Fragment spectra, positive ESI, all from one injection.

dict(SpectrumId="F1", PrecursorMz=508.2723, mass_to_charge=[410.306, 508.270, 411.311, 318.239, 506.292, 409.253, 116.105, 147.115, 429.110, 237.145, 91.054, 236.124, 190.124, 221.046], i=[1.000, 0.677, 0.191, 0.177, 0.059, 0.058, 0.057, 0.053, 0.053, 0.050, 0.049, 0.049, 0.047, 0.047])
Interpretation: Tentative composition C27H42NO6S+. Observed at 259 s.
Assigned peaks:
  508.270 C27H42NO6S+ (precursor)
  410.306 C27H40NO2+ (loss of H2O4S)
  91.054 C7H7+

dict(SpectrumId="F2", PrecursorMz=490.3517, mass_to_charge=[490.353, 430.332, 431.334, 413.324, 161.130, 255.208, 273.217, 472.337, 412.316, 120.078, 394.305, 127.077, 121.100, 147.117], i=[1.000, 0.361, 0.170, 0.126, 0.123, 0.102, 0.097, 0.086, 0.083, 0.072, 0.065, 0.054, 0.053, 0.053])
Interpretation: Tentative composition C29H48NO5+. Observed at 259 s.

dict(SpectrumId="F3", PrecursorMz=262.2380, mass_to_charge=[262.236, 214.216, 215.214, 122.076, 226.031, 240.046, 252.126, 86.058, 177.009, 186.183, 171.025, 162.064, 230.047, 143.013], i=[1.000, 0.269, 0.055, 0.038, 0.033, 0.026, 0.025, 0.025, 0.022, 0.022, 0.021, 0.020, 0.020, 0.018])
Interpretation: Tentative composition C14H32NO3+. Observed at 259 s.
Assigned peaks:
  262.236 C14H32NO3+ (precursor)
  214.216 C13H28NO+ (loss of CH4O2)

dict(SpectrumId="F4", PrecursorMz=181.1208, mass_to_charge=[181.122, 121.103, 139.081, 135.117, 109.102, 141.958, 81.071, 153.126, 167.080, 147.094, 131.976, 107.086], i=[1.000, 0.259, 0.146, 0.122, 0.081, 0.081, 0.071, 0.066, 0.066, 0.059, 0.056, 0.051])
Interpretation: Neutral losses: CO to 153.126. Small ions: 135.117 C10H15+, 109.102 C8H13+, 107.086 C8H11+. Formula: undetermined. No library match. Observed at 260 s.

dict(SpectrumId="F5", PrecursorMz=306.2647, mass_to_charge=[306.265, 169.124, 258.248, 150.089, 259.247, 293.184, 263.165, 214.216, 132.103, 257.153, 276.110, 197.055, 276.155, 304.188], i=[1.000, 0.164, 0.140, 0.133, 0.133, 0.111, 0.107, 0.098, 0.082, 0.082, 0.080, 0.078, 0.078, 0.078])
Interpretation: Tentative composition C16H36NO4+. This scan alone may not settle the call. Observed at 261 s.

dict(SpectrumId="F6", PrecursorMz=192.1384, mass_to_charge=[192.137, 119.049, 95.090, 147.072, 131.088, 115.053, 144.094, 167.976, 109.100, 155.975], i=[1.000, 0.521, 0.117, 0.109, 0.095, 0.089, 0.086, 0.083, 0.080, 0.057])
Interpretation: The ion is C12H18NO+. Observed at 262 s.

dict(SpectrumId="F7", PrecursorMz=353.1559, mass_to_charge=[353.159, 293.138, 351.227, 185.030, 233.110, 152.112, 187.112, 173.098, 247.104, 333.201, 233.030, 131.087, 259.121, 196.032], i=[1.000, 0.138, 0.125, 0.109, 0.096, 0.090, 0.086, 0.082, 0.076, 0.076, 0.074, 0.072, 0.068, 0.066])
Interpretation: Tentative composition C16H26NaO7+. This scan alone may not settle the call. Observed at 262 s.

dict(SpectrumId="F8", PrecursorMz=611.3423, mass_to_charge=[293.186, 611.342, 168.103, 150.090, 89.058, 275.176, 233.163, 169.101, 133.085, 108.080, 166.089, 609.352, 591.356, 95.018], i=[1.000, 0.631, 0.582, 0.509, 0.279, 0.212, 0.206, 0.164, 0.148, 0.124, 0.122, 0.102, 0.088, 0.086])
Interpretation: C33H47N4O7+; most likely C33H46N4O7 as [M+H]+. No structure assigned. This scan alone may not settle the call. Observed at 262 s.
Assigned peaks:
  611.342 C33H47N4O7+ (precursor)
  293.186 C16H25N2O3+
  275.176 C16H23N2O2+
  233.163 C14H21N2O+
  169.101 C13H13+
  150.090 C7H10N4+•
  108.080 C7H10N+

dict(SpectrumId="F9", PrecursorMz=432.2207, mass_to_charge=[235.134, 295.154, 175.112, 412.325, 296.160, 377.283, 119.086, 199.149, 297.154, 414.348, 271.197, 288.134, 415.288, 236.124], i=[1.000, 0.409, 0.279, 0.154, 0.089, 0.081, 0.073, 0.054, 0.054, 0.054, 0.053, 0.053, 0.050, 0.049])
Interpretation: Tentative composition C20H34NO9+. This scan alone may not settle the call. Observed at 262 s.
Assigned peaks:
  297.154 C12H25O8+
  295.154 C16H23O5+
  235.134 C17H17N+•
  175.112 C12H15O+
  119.086 C9H11+

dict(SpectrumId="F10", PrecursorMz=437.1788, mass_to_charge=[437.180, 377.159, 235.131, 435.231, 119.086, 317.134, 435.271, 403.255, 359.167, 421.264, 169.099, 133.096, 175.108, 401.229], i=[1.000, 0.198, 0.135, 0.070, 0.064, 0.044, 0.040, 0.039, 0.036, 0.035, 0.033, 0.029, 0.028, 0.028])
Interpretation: The ion is C20H30NaO9+. This scan alone may not settle the call. Observed at 263 s.

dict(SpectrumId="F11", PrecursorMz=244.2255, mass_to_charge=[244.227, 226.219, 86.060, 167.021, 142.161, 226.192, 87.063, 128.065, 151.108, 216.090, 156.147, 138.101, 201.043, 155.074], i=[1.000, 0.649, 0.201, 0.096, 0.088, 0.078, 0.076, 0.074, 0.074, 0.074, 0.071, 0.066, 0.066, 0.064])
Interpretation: The ion is C14H30NO2+. This scan alone may not settle the call. Observed at 263 s.

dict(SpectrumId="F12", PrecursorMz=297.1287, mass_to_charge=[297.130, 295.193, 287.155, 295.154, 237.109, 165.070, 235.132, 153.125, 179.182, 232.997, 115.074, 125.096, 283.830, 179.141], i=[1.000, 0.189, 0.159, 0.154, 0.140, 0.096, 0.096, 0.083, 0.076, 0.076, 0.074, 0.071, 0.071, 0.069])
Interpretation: Tentative composition C13H22NaO6+. This scan alone may not settle the call. Observed at 264 s.

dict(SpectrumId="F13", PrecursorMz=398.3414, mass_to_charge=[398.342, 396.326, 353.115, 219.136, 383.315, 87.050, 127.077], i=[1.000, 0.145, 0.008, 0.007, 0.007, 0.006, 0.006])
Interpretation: Tentative composition C27H44NO+. Observed at 265 s.

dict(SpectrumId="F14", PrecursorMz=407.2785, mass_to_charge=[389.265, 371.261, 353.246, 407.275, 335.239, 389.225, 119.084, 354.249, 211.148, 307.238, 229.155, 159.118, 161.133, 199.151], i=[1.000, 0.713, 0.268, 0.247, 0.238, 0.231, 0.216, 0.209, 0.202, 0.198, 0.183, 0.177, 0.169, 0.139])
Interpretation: The ion is C24H39O5+. Observed at 266 s.

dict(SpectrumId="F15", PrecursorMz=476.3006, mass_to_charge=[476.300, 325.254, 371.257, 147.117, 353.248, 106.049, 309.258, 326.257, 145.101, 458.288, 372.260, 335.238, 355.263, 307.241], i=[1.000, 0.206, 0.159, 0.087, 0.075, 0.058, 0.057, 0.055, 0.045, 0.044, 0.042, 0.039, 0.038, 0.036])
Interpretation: C27H42NO6+; most likely C27H41NO6 as [M+H]+. No structure assigned. Observed at 267 s.
Assigned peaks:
  476.300 C27H42NO6+ (precursor)
  458.288 C27H40NO5+ (loss of H2O)
  371.257 C24H35O3+
  355.263 C24H35O2+
  353.248 C24H33O2+
  335.238 C24H31O+
  325.254 C23H33O+
  309.258 C23H33+
  307.241 C23H31+
  147.117 C11H15+
  145.101 C11H13+
  106.049 C3H8NO3+

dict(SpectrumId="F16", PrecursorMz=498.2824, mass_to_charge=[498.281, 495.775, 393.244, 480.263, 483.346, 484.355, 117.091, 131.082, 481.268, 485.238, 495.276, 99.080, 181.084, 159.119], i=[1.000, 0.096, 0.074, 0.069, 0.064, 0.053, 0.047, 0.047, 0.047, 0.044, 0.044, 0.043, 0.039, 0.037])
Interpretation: Tentative composition C27H41NNaO6+. Observed at 269 s.

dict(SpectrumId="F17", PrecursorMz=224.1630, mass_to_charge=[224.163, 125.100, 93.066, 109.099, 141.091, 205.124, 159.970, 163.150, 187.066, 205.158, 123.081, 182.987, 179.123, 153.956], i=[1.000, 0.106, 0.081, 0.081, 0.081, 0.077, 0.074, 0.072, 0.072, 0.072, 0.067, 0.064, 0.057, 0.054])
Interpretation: Tentative composition C11H23NNaO2+. Another ion of the same compound would help confirm this. Observed at 270 s.

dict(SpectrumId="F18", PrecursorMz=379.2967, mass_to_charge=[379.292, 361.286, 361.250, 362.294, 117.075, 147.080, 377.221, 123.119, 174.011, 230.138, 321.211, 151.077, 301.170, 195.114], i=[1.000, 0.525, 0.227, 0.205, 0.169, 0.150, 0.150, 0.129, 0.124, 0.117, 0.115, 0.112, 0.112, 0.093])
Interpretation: Tentative composition C22H39N2O3+. This scan alone may not settle the call. Observed at 270 s.

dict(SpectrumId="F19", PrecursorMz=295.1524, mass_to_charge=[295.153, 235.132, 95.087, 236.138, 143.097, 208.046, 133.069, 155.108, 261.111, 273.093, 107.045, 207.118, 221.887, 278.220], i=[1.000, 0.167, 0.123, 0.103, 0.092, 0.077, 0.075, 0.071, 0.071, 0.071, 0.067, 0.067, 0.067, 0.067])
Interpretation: Tentative composition C14H24NaO5+. This scan alone may not settle the call. Observed at 271 s.

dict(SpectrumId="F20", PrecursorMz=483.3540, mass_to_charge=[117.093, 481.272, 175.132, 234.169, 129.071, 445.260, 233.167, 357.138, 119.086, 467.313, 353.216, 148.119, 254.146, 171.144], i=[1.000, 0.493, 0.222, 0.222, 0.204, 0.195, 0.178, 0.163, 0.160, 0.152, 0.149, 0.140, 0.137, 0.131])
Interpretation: Tentative composition C24H51O9+. Some main peaks are unassigned, so the spectrum may be mixed. Observed at 271 s.

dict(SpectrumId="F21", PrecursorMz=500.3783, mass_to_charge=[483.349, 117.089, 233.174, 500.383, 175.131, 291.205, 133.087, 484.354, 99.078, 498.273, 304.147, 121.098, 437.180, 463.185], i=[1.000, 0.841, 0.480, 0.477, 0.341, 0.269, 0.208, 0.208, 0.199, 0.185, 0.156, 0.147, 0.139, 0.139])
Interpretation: Tentative composition C24H54NO9+. Observed at 273 s.

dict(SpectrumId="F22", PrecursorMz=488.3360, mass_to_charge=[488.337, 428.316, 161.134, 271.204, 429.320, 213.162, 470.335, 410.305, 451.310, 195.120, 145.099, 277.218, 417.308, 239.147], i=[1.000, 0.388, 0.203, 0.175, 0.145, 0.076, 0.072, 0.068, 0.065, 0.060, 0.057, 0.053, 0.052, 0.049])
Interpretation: Tentative composition C29H46NO5+. Observed at 273 s.
Assigned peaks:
  488.337 C29H46NO5+ (precursor)
  451.310 C29H41NO3+•
  428.316 C27H42NO3+ (loss of C2H4O2)
  410.305 C27H40NO2+ (loss of C2H6O3)
  271.204 C19H27O+
  213.162 C16H21+

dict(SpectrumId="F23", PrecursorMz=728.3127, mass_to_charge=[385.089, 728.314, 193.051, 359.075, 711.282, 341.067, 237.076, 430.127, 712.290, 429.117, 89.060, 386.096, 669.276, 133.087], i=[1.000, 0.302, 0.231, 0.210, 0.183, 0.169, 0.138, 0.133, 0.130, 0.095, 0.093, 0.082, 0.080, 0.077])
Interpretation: Tentative composition C34H50NO16+. Another ion of the same compound would help confirm this. Observed at 273 s.
Assigned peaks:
  728.314 C34H50NO16+ (precursor)
  712.290 C34H48O16+•
  711.282 C34H47O16+ (loss of NH3)
  669.276 C32H45O15+ (loss of C2H5NO)
  430.127 C22H22O9+•
  385.089 C20H17O8+
  359.075 C18H15O8+
  237.076 C12H13O5+
  193.051 C13H7NO+•
  133.087 C6H13O3+
  89.060 C4H9O2+

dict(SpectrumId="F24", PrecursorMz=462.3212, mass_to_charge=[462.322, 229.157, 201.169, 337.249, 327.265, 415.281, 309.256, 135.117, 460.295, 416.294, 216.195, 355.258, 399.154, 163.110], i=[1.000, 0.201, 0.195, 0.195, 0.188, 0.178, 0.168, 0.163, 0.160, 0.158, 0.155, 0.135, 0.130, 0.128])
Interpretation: The ion is C27H44NO5+. This scan alone may not settle the call. Observed at 274 s.

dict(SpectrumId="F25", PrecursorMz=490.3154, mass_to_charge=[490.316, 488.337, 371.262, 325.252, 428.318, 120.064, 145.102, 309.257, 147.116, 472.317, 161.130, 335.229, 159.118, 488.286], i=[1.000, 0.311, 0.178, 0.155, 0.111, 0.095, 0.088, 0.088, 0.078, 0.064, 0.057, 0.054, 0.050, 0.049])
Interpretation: The ion is C28H44NO6+. Observed at 275 s.
Assigned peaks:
  490.316 C28H44NO6+ (precursor)
  428.318 C27H42NO3+ (loss of CH2O3)
  371.262 C27H33N+•
  325.252 C23H33O+
  309.257 C23H33+
  147.116 C11H15+
  145.102 C11H13+
  120.064 C4H10NO3+

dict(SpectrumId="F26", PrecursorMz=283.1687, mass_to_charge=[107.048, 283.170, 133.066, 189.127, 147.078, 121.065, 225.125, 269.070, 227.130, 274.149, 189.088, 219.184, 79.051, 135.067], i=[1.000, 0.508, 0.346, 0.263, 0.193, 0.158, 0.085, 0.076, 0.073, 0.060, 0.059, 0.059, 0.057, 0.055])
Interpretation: C19H23O2+; most likely C19H22O2 as [M+H]+. No structure assigned. Observed at 277 s.
Assigned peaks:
  283.170 C19H23O2+ (precursor)
  189.127 C13H17O+ (loss of C6H6O)
  133.066 C9H9O+
  121.065 C8H9O+
  107.048 C7H7O+

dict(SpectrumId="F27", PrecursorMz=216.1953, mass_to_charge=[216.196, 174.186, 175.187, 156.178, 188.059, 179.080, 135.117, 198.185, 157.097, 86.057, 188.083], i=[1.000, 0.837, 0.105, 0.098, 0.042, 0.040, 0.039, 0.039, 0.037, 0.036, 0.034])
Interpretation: The ion is C12H26NO2+. This scan alone may not settle the call. Observed at 277 s.

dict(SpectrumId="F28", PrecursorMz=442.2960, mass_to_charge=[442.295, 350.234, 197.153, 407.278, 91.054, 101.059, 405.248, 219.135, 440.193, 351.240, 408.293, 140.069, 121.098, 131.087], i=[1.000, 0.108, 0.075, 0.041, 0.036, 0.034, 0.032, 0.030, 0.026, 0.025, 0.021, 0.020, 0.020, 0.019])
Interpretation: Tentative composition C27H40NO4+. Observed at 278 s.

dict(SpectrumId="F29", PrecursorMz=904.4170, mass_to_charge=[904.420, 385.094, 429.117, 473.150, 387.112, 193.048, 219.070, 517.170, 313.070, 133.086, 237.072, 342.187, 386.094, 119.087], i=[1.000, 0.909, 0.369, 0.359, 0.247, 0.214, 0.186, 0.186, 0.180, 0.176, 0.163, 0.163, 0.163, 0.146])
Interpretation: Small ions: 133.086 C6H13O3+. Commonly read as 133.086 (polyethylene glycol unit), though other structures fit. Formula: undetermined. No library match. Observed at 278 s.

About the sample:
Source: Homo sapiens
Acquired on: maXis
Preparation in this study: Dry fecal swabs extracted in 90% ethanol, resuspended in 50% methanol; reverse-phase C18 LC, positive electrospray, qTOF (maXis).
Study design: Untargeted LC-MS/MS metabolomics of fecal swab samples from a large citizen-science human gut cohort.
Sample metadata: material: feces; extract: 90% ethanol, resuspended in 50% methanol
Data set: AmericanGut3K dataset
MassIVE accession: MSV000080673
